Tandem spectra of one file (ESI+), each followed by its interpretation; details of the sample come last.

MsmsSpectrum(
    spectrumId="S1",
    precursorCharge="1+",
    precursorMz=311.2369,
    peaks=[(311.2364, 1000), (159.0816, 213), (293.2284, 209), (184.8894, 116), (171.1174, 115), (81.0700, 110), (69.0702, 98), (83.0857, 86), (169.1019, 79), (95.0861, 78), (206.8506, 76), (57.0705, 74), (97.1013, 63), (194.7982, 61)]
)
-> Tentative composition C22H31O+. Estimated probability 0.76. RT = 8.5 min.
Candidates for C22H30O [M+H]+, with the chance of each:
  CCCC=C1CCC2C3CCc4cc(O)ccc4C3CCC12C (8%)
  CCCCC1CCC2C3C=Cc4cc(O)ccc4C3CCC12C (8%)
  CC1(C2CC2)CCC2C3CCc4cc(O)ccc4C3CCC21C (4%)
  something else (80%)

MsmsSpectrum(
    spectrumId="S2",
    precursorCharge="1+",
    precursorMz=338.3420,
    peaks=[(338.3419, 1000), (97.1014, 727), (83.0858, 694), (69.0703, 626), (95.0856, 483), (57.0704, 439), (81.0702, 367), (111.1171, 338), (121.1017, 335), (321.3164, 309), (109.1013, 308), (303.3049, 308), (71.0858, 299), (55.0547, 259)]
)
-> Precursor loses NH3 to 321.3164, H2O + NH3 to 303.3049. Ion C22H44NO+, likely [M+H]+ of C22H43NO; structure open. Estimated probability 0.94. RT = 8.5 min

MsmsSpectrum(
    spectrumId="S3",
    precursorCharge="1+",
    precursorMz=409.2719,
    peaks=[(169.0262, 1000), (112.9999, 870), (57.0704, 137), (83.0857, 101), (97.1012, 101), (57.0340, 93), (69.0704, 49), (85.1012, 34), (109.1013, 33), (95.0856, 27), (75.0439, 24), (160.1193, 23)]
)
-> Ion C20H42O6P+, likely [M+H]+ of C20H41O6P; structure open. Estimated probability 0.90. RT = 8.7 min.
Candidates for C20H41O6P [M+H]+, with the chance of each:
  CCCCCCCCCCCCCCCC1OCC(COP(=O)(O)OC)O1 (in silico) (19%)
  something else (81%)

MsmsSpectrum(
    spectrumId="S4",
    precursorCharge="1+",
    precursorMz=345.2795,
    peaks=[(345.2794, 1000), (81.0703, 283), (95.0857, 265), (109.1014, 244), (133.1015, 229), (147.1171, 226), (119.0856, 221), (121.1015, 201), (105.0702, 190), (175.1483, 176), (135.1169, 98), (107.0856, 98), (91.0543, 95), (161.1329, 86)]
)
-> Tentatively the lipid FA 22:4;O methyl ester (C23H38O3, [M+H-H2O]+). Estimated probability 0.58. RT = 8.7 min

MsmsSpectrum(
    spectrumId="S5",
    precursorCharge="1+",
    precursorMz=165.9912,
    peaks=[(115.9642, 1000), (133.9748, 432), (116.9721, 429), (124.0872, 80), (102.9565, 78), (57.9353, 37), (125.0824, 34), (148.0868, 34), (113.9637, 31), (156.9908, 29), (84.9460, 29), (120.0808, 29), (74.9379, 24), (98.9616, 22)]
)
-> Reads as inorganic or metal-containing ion. Estimated probability 0.80. RT = 8.7 min

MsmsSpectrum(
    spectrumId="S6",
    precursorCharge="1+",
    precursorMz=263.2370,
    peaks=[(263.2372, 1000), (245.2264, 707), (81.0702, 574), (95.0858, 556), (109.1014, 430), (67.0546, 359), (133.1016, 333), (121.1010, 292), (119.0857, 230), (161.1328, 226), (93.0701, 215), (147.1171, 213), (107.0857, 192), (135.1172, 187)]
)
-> Precursor loses H2O to 245.2264. Composition C18H31O+; not identified further. Class: Fatty Acyls. Estimated probability 1.00. RT = 8.7 min

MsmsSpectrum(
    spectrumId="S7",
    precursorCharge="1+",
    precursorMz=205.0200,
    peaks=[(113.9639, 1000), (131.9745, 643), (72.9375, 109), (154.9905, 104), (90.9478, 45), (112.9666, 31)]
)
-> Reads as inorganic or metal-containing ion. Estimated probability 0.80. RT = 8.8 min

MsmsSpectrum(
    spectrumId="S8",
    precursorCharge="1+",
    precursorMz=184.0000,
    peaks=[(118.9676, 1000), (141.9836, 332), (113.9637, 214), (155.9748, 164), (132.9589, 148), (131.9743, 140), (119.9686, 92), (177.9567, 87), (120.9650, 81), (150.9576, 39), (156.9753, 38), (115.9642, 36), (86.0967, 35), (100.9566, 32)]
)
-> Reads as inorganic or metal-containing ion. Estimated probability 0.80. RT = 8.8 min

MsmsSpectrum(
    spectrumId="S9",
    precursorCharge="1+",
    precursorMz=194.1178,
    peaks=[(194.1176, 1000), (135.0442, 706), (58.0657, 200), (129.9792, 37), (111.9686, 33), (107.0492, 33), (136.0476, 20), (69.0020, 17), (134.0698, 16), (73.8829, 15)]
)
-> Precursor loses C3H9N to 135.0442. [M]+ of C11H16NO2; best candidate, uncertain: (4-carboxyphenyl)methyl-trimethylazanium, C[N+](C)(C)Cc1ccc(C(=O)O)cc1. Estimated probability 0.58. RT = 8.9 min.
Candidates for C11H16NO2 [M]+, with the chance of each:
  (4-carboxyphenyl)methyl-trimethylazanium, C[N+](C)(C)Cc1ccc(C(=O)O)cc1 (58%)
  (3-carboxyphenyl)methyl-trimethylazanium, C[N+](C)(C)Cc1cccc(C(=O)O)c1 (6%)
  something else (36%)

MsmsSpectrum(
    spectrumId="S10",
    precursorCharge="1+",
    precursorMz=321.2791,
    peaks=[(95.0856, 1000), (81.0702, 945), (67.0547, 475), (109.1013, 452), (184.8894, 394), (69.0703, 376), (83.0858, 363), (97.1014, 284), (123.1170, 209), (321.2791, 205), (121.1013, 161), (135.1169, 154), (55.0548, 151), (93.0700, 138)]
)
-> Tentatively the lipid FA 20:2;O methyl ester (C21H38O3, [M+H-H2O]+). Estimated probability 0.85. RT = 8.9 min

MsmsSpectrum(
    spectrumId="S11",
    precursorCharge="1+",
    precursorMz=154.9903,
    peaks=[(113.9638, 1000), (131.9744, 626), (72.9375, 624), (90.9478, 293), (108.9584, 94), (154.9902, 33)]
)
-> Reads as inorganic or metal-containing ion. Estimated probability 0.80. RT = 8.9 min

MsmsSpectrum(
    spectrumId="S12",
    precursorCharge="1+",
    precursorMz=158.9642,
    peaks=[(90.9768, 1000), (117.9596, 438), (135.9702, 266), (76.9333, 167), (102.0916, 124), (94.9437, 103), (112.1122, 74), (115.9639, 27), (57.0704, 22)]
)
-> Reads as inorganic or metal-containing ion. Estimated probability 0.80. RT = 8.9 min

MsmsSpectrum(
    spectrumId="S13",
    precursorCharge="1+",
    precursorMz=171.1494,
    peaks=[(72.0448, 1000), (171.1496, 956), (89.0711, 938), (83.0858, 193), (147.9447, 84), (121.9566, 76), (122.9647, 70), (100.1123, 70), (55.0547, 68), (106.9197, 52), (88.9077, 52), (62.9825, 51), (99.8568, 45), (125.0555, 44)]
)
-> [M+H]+ of C9H18N2O, probably 3-Cyclohexyl-1,1-dimethylurea, CN(C)C(=O)NC1CCCCC1. Estimated probability 0.70. RT = 8.9 min.
Candidates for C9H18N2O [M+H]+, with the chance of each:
  3-Cyclohexyl-1,1-dimethylurea, CN(C)C(=O)NC1CCCCC1 (70%)
  something else (30%)

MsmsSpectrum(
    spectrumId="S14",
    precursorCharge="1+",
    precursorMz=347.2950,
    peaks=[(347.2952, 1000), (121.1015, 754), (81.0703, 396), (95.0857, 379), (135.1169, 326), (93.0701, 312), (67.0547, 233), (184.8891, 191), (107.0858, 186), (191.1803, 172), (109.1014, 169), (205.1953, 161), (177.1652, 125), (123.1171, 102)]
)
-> Tentatively the lipid FA 22:4 methyl ester (C23H38O2, [M+H]+). Estimated probability 0.54. RT = 9.0 min

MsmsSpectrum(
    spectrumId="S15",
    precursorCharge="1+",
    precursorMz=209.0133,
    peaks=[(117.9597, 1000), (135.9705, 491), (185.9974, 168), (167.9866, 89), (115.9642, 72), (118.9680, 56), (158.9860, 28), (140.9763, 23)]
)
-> Reads as inorganic or metal-containing ion. Estimated probability 0.80. RT = 9.0 min

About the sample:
Species: Mus musculus
Acquired on: Q Exactive
Extract: methanol-water (1:1)
Material: colon
Method: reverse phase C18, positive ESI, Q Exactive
Data set: ABX 3D Mouse Plates 1-16
Repository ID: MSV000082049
